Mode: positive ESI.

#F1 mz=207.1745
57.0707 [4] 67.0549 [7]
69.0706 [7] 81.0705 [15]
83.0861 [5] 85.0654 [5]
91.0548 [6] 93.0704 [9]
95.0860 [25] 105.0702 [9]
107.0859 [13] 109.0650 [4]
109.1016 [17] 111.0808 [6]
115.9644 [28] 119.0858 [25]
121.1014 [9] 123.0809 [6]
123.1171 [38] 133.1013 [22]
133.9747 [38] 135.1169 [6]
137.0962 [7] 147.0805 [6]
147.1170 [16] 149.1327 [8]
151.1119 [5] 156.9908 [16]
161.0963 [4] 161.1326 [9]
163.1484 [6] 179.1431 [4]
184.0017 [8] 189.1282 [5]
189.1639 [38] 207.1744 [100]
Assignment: Likely formula C14H22O ([M+H]+, ion C14H23O+). Retention time: 10.6 min.
Peak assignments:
207.1744 C14H23O+ (precursor)
189.1639 C14H21+ (H2O lost)
179.1431 C12H19O+ (C2H4 lost)
163.1484 C12H19+ (C2H4O lost)
161.1326 C12H17+ (C2H6O lost)
151.1119 C10H15O+ (C4H8 lost)
149.1327 C11H17+ (C3H6O lost)
147.1170 C11H15+ (C3H8O lost)
137.0962 C9H13O+ (C5H10 lost)
135.1169 C10H15+ (C4H8O lost)
133.1013 C10H13+ (C4H10O lost)
123.1171 C9H15+ (C5H8O lost)
123.0809 C8H11O+ (C6H12 lost)
121.1014 C9H13+ (C5H10O lost)
119.0858 C9H11+ (C5H12O lost)
111.0808 C7H11O+ (C7H12 lost)
109.1016 C8H13+ (C6H10O lost)
109.0650 C7H9O+ (C7H14 lost)
107.0859 C8H11+
105.0702 C8H9+
95.0860 C7H11+
93.0704 C7H9+
91.0548 C7H7+
85.0654 C5H9O+
83.0861 C6H11+
81.0705 C6H9+
69.0706 C5H9+
67.0549 C5H7+
57.0707 C4H9+

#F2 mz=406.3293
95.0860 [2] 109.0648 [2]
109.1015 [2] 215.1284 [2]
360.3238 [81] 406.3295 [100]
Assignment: Ion formula C23H45NNaO3+; adduct and structure open. Another ion of the same compound would help confirm this. Retention time: 10.6 min.

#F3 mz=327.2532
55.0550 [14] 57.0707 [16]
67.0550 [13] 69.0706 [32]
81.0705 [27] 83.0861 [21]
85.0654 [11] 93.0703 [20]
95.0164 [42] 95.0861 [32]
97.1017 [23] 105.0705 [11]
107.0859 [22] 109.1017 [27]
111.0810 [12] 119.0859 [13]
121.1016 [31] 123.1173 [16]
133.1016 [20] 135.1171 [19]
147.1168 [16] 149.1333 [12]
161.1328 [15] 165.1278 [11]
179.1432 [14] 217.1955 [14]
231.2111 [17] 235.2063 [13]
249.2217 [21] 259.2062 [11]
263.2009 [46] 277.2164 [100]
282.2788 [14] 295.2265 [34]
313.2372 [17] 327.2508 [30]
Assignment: Likely formula C19H34O4 ([M+H]+, ion C19H35O4+). Retention time: 10.8 min.
Peak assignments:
327.2508 C19H35O4+ (precursor)
277.2164 C18H29O2+ (CH6O2 lost)
263.2009 C17H27O2+ (C2H8O2 lost)
259.2062 C18H27O+ (CH8O3 lost)
249.2217 C17H29O+ (C2H6O3 lost)
235.2063 C16H27O+ (C3H8O3 lost)
231.2111 C17H27+ (C2H8O4 lost)
217.1955 C16H25+
179.1432 C12H19O+
165.1278 C11H17O+
161.1328 C12H17+
149.1333 C11H17+
147.1168 C11H15+
135.1171 C10H15+
133.1016 C10H13+
123.1173 C9H15+
121.1016 C9H13+
119.0859 C9H11+
111.0810 C7H11O+
109.1017 C8H13+
107.0859 C8H11+
105.0705 C8H9+
97.1017 C7H13+
95.0861 C7H11+
93.0703 C7H9+
85.0654 C5H9O+
83.0861 C6H11+
81.0705 C6H9+
69.0706 C5H9+
67.0550 C5H7+
57.0707 C4H9+
55.0550 C4H7+

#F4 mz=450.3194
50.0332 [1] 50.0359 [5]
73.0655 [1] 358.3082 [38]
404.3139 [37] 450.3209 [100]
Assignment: Best ion formula, uncertain: C24H45NNaO5+. Retention time: 11.0 min.
Peak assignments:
450.3209 C24H45NNaO5+ (precursor)
404.3139 C23H43NNaO3+ (CH2O2 lost)
358.3082 C22H41NNaO+ (C2H4O4 lost)

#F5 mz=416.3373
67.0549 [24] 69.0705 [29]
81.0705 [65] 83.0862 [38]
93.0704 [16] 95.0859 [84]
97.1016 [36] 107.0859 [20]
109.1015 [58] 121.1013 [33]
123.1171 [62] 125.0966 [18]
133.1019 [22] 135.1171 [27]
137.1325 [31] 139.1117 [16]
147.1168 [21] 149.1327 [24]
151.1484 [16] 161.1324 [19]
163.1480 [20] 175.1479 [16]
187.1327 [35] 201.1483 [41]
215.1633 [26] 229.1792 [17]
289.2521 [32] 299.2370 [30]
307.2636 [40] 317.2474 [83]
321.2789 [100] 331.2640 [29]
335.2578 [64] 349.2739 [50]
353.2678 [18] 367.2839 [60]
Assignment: Likely formula C23H42O5 ([M+NH4]+, ion C23H46NO5+). Retention time: 11.4 min.
Peak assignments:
349.2739 C22H37O3+ (CH9NO2 lost)
331.2640 C22H35O2+ (CH11NO3 lost)
307.2636 C20H35O2+
201.1483 C11H21O3+
187.1327 C10H19O3+
175.1479 C13H19+
163.1480 C12H19+
161.1324 C12H17+
151.1484 C11H19+
149.1327 C11H17+
147.1168 C11H15+
139.1117 C9H15O+
137.1325 C10H17+
135.1171 C10H15+
133.1019 C10H13+
125.0966 C8H13O+
123.1171 C9H15+
121.1013 C9H13+
109.1015 C8H13+
107.0859 C8H11+
97.1016 C7H13+
95.0859 C7H11+
93.0704 C7H9+
83.0862 C6H11+
81.0705 C6H9+
69.0705 C5H9+
67.0549 C5H7+

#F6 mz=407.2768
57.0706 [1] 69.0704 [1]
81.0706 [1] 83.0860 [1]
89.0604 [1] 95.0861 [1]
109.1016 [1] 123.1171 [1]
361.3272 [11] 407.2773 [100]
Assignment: Best ion formula, uncertain: C22H40NaO5+. Another ion of the same compound would help confirm this. Retention time: 11.4 min.

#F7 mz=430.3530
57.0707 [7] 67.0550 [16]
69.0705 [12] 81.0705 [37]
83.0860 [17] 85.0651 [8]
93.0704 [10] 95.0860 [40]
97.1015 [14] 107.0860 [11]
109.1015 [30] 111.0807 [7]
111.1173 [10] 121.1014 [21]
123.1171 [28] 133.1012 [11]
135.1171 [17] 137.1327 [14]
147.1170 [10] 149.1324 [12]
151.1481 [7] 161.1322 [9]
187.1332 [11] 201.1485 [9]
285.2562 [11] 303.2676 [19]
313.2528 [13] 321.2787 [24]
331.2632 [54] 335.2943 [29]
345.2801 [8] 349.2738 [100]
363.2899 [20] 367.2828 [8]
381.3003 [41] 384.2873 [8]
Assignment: Likely formula C24H44O5 ([M+NH4]+, ion C24H48NO5+). Retention time: 11.6 min.
Peak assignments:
381.3003 C23H41O4+ (CH7NO lost)
363.2899 C23H39O3+ (CH9NO2 lost)
345.2801 C23H37O2+ (CH11NO3 lost)
313.2528 C22H33O+
201.1485 C11H21O3+
187.1332 C10H19O3+
161.1322 C12H17+
151.1481 C11H19+
149.1324 C11H17+
147.1170 C11H15+
137.1327 C10H17+
135.1171 C10H15+
133.1012 C10H13+
123.1171 C9H15+
121.1014 C9H13+
111.1173 C8H15+
111.0807 C7H11O+
109.1015 C8H13+
107.0860 C8H11+
97.1015 C7H13+
95.0860 C7H11+
93.0704 C7H9+
85.0651 C5H9O+
83.0860 C6H11+
81.0705 C6H9+
69.0705 C5H9+
67.0550 C5H7+
57.0707 C4H9+

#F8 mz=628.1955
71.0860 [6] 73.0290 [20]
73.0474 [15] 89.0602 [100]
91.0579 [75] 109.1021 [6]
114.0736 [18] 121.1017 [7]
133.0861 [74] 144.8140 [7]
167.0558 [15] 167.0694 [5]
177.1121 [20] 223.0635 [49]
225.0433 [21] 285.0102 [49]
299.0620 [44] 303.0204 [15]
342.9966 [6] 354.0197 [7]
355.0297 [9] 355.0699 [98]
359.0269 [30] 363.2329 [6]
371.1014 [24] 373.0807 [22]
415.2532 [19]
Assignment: Likely siloxane background ion. This scan alone may not settle the call. Retention time: 12.1 min.

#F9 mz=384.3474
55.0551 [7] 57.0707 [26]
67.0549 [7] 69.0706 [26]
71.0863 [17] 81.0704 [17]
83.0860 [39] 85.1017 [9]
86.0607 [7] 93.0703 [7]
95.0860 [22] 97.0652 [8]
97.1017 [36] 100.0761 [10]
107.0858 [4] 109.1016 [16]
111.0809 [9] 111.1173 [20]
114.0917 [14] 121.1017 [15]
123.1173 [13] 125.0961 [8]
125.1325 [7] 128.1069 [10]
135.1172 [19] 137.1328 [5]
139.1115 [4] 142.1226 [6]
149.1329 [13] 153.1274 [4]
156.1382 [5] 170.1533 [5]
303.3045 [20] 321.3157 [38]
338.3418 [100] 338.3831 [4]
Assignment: Likely formula C23H45NO3 ([M+H]+, ion C23H46NO3+). Retention time: 12.7 min.
Peak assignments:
321.3157 C22H41O+ (CH5NO2 lost)
156.1382 C9H18NO+
153.1274 C10H17O+
149.1329 C11H17+
142.1226 C8H16NO+
139.1115 C9H15O+
137.1328 C10H17+
135.1172 C10H15+
128.1069 C7H14NO+
125.1325 C9H17+
125.0961 C8H13O+
123.1173 C9H15+
121.1017 C9H13+
114.0917 C6H12NO+
111.1173 C8H15+
111.0809 C7H11O+
109.1016 C8H13+
107.0858 C8H11+
100.0761 C5H10NO+
97.1017 C7H13+
97.0652 C6H9O+
95.0860 C7H11+
93.0703 C7H9+
86.0607 C4H8NO+
85.1017 C6H13+
83.0860 C6H11+
81.0704 C6H9+
71.0863 C5H11+
69.0706 C5H9+
67.0549 C5H7+
57.0707 C4H9+
55.0551 C4H7+
Candidates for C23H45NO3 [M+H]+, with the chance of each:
23-amino-23-oxotricosanoic acid, NC(=O)CCCCCCCCCCCCCCCCCCCCCC(=O)O 0.14
something else 0.86

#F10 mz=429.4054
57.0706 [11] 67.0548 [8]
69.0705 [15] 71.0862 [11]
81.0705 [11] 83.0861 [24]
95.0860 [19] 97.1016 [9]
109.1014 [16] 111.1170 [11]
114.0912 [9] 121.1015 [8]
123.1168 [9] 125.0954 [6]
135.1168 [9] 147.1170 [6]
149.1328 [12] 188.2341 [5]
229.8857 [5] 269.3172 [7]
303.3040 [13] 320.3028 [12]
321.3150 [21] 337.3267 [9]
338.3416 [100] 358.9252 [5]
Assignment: Ion formula C25H53N2O3+; adduct and structure open. Retention time: 13.0 min.

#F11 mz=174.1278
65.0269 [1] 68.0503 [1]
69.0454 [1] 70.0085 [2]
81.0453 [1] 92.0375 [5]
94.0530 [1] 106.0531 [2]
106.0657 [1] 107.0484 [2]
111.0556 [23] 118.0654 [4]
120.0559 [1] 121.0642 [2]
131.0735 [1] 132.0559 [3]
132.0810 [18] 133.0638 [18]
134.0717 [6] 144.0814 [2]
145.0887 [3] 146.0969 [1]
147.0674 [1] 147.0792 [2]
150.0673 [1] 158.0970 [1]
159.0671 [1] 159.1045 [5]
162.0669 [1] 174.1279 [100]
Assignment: Likely formula C12H15N ([M+H]+, ion C12H16N+). Retention time: 14.8 min.

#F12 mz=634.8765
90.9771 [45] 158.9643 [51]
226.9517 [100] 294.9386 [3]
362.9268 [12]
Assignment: Likely inorganic or metal-containing ion. Retention time: 17.0 min.

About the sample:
Source given for the study: environmental samples
Material: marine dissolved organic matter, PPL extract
Method: laboratory 7
Extract: PPL solid-phase extraction
Title: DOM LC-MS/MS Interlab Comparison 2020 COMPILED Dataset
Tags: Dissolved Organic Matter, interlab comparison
